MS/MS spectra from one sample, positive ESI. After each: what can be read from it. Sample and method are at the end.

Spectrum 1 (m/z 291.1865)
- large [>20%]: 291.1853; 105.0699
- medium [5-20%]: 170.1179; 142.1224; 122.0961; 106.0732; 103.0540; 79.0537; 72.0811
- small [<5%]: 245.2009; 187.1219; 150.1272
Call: Ion C20H23N2+, likely [M+H]+ of C20H22N2; structure open. Confidence 0.71. Elutes at 8.5 min.
Annotated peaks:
- 72.0811 = C4H10N+
- 79.0537 = C6H7+
- 103.0540 = C8H7+ (loss of C12H16N2)
- 105.0699 = C8H9+ (loss of C12H14N2)
- 122.0961 = C8H12N+ (loss of C12H11N)
- 150.1272 = C10H16N+ (loss of C10H7N)
- 291.1853 = precursor

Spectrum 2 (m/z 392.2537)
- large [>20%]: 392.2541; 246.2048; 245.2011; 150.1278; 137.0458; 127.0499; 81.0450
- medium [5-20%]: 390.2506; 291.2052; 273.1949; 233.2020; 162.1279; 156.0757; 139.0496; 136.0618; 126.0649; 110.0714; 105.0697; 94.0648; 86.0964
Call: Tentative composition C21H34N3O4+. Confidence 0.64. Elutes at 8.4 min.
Candidates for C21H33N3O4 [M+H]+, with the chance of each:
- CC(O)C(NC(=O)CN1CCCC2=CC3CC(CN4CCCCC34)C21)C(=O)O (in silico), p=12%
- something else, p=88%
Annotated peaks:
- 81.0450 = C4H5N2+
- 86.0964 = C5H12N+
- 94.0648 = C6H8N+
- 105.0697 = C8H9+
- 110.0714 = C5H8N3+
- 127.0499 = C5H7N2O2+
- 150.1278 = C10H16N+
- 156.0757 = C6H10N3O2+
- 162.1279 = C11H16N+
- 245.2011 = C16H25N2+ (loss of C5H9NO4)
- 273.1949 = C17H25N2O+ (loss of C4H9NO3)
- 291.2052 = C17H27N2O2+ (loss of C4H7NO2)

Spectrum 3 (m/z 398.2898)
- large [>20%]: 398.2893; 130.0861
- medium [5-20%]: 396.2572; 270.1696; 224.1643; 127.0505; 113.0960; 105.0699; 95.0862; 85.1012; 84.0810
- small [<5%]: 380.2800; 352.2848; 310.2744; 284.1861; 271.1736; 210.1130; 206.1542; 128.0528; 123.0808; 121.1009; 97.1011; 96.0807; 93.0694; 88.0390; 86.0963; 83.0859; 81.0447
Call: Ion C22H40NO5+, likely [M+H]+ of C22H39NO5; structure open. Class: Carboxylic acids and derivatives. Confidence 0.83. Elutes at 8.4 min.
Annotated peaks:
- 83.0859 = C6H11+
- 84.0810 = C5H10N+
- 85.1012 = C6H13+
- 86.0963 = C5H12N+
- 88.0390 = C3H6NO2+
- 93.0694 = C7H9+
- 95.0862 = C7H11+
- 96.0807 = C6H10N+
- 97.1011 = C7H13+
- 105.0699 = C8H9+
- 113.0960 = C7H13O+
- 121.1009 = C9H13+
- 123.0808 = C8H11O+
- 130.0861 = C6H12NO2+
- 206.1542 = C13H20NO+ (loss of C9H20O4)
- 210.1130 = C11H16NO3+ (loss of C11H24O2)
- 224.1643 = C13H22NO2+ (loss of C9H18O3)
- 270.1696 = C14H24NO4+ (loss of C8H16O)
- 284.1861 = C15H26NO4+ (loss of C7H14O)
- 310.2744 = C19H36NO2+ (loss of C3H4O3)
- 352.2848 = C21H38NO3+ (loss of CH2O2)
- 380.2800 = C22H38NO4+ (loss of H2O)
- 398.2893 = precursor

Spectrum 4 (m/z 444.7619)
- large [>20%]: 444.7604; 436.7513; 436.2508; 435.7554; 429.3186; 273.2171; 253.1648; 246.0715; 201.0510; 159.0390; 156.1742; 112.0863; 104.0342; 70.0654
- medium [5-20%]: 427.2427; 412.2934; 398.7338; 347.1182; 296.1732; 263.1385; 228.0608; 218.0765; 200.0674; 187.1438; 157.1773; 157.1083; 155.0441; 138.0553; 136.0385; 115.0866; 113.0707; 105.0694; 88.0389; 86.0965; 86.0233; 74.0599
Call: Low-mass fragments fit 157.1083 C6H13N4O+, 156.1742 C10H22N+, 138.0553 C7H8NO2+, 115.0866 C5H11N2O+, 113.0707 C5H9N2O+, 112.0863 C5H10N3+, 105.0694 C8H9+, 104.0342 C3H6NO3+, 88.0389 C3H6NO2+, 86.0965 C5H12N+, 86.0233 C3H4NO2+, 74.0599 C3H8NO+, 70.0654 C4H8N+. Possible markers: 86.0965 (leucine or isoleucine immonium), 70.0654 (proline immonium). No confident formula. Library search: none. Elutes at 8.7 min.

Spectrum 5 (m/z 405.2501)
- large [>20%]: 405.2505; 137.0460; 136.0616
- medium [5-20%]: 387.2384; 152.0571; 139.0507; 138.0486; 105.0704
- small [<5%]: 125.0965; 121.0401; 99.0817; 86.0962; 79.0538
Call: Ion C21H33N4O4+, likely [M+H]+ of C21H32N4O4; structure open. Confidence 0.76. Elutes at 8.6 min.
Candidates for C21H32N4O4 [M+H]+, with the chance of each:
- O=C(O)CCCCCCCCCCCCCCC(=O)n1cnc2c(=O)[nH]cnc21 (in silico), p=7%
- CCCCCCC(C(=O)CCCCCCCC(=O)O)n1cnc2c(=O)[nH]cnc21 (in silico), p=3%
- something else, p=90%
Annotated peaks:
- 105.0704 = C8H9+
- 137.0460 = C5H5N4O+
- 387.2384 = C21H31N4O3+ (loss of H2O)
- 405.2505 = precursor

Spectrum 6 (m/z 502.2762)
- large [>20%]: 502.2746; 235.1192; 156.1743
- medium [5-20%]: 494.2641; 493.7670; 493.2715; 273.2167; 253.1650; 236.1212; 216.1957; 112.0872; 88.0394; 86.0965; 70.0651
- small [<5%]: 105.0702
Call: Low-mass fragments fit 156.1743 C10H22N+, 105.0702 C8H9+, 88.0394 C3H6NO2+, 86.0965 C5H12N+, 70.0651 C4H8N+. No confident formula. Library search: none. Elutes at 8.7 min.

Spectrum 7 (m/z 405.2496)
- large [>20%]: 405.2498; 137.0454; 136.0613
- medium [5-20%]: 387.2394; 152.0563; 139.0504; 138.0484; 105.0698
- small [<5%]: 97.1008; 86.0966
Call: Ion C21H33N4O4+, likely [M+H]+ of C21H32N4O4; structure open. A better scan would help confirm this. Confidence 0.75. Elutes at 8.5 min.
Annotated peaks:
- 105.0698 = C8H9+
- 136.0613 = C4H10NO4+
- 137.0454 = C5H5N4O+
- 387.2394 = C21H31N4O3+ (loss of H2O)
- 405.2498 = precursor

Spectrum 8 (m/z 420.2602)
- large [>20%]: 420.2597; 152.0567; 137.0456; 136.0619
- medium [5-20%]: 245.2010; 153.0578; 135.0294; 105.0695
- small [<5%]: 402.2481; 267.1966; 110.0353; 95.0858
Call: Ion C21H34N5O4+, likely [M+H]+ of C21H33N5O4; structure open. Confidence 0.88. Elutes at 8.4 min.
Candidates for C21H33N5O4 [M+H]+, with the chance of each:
- O=C(O)CCCCCCCCCCCCCCC(=O)Nc1nc2[nH]cnc2c(=O)[nH]1 (in silico), p=23%
- something else, p=77%
Annotated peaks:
- 105.0695 = C8H9+
- 135.0294 = C5H3N4O+
- 136.0619 = C5H6N5+
- 137.0456 = C5H5N4O+
- 152.0567 = C5H6N5O+
- 245.2010 = C16H25N2+ (loss of C5H9N3O4)
- 420.2597 = precursor

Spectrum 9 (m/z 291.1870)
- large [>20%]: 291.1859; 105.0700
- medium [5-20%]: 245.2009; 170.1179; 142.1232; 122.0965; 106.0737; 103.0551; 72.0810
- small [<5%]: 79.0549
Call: Ion C20H23N2+, likely [M+H]+ of C20H22N2; structure open. Confidence 0.71. Elutes at 8.4 min.
Annotated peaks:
- 72.0810 = C4H10N+
- 103.0551 = C8H7+ (loss of C12H16N2)
- 105.0700 = C8H9+ (loss of C12H14N2)
- 122.0965 = C8H12N+ (loss of C12H11N)
- 291.1859 = precursor

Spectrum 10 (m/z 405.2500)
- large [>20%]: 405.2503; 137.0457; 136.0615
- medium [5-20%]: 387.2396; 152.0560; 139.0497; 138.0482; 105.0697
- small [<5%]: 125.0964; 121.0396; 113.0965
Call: Ion C21H33N4O4+, likely [M+H]+ of C21H32N4O4; structure open. A better scan would help confirm this. Confidence 0.75. Elutes at 8.6 min.
Annotated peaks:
- 105.0697 = C8H9+
- 137.0457 = C5H5N4O+
- 387.2396 = C21H31N4O3+ (loss of H2O)
- 405.2503 = precursor

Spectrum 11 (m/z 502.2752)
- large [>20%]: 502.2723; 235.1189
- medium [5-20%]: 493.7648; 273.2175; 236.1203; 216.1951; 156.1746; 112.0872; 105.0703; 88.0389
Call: Low-mass fragments fit 156.1746 C10H22N+, 105.0703 C8H9+, 88.0389 C3H6NO2+. No confident formula. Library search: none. Elutes at 8.7 min.

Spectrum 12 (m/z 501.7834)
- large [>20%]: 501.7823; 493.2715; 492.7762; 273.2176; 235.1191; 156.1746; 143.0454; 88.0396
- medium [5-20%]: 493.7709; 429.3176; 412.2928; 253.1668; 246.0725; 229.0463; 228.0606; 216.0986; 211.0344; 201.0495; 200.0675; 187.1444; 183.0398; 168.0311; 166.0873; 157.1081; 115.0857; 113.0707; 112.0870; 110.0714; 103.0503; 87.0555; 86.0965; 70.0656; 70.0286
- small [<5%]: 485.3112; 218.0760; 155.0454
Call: Low-mass fragments fit 157.1081 C6H13N4O+, 156.1746 C10H22N+, 155.0454 C6H7N2O3+, 143.0454 C5H7N2O3+, 113.0707 C5H9N2O+, 112.0870 C5H10N3+, 110.0714 C5H8N3+, 103.0503 C3H7N2O2+, 88.0396 C3H6NO2+, 87.0555 C3H7N2O+, 86.0965 C5H12N+, 70.0656 C4H8N+, 70.0286 C3H4NO+. Possible markers: 86.0965 (leucine or isoleucine immonium), 70.0656 (proline immonium). No confident formula. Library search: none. Elutes at 8.4 min.

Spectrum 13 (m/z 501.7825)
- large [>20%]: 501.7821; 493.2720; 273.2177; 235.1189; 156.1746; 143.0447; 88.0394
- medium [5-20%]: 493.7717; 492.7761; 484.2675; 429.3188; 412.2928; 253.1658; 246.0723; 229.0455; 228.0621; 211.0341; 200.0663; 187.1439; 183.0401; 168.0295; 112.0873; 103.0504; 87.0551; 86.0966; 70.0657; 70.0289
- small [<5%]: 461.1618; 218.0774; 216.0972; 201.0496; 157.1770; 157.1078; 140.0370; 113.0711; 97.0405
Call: Low-mass fragments fit 157.1078 C6H13N4O+, 156.1746 C10H22N+, 143.0447 C5H7N2O3+, 113.0711 C5H9N2O+, 103.0504 C3H7N2O2+, 88.0394 C3H6NO2+, 87.0551 C3H7N2O+, 86.0966 C5H12N+, 70.0657 C4H8N+, 70.0289 C3H4NO+. Possible markers: 86.0966 (leucine or isoleucine immonium), 70.0657 (proline immonium). No confident formula. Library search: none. Elutes at 8.4 min.

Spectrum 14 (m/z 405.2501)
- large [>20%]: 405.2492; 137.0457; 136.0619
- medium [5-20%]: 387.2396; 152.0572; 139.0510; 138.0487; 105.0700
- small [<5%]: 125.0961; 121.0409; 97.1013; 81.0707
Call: Ion C21H33N4O4+, likely [M+H]+ of C21H32N4O4; structure open. A better scan would help confirm this. Confidence 0.75. Elutes at 8.7 min.
Annotated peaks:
- 105.0700 = C8H9+
- 137.0457 = C5H5N4O+
- 387.2396 = C21H31N4O3+ (loss of H2O)
- 405.2492 = precursor

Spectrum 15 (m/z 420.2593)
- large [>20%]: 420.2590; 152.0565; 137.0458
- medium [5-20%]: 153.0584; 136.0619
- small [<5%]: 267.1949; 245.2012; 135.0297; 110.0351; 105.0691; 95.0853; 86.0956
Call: Ion C21H34N5O4+, likely [M+H]+ of C21H33N5O4; structure open. Class: Imidazopyrimidines. Confidence 0.88. Elutes at 8.4 min.
Candidates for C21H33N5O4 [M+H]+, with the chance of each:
- O=C(O)CCCCCCCCCCCCCCC(=O)Nc1nc2[nH]cnc2c(=O)[nH]1 (in silico), p=23%
- something else, p=77%
Annotated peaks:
- 105.0691 = C8H9+
- 135.0297 = C5H3N4O+
- 136.0619 = C5H6N5+
- 137.0458 = C5H5N4O+
- 152.0565 = C5H6N5O+
- 420.2590 = precursor

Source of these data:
Sample origin: Pseudoalteromonas
Mass spectrometer: impact II
Sample metadata: extract: fresh (wet) material; material: bacterial culture from coral isolate
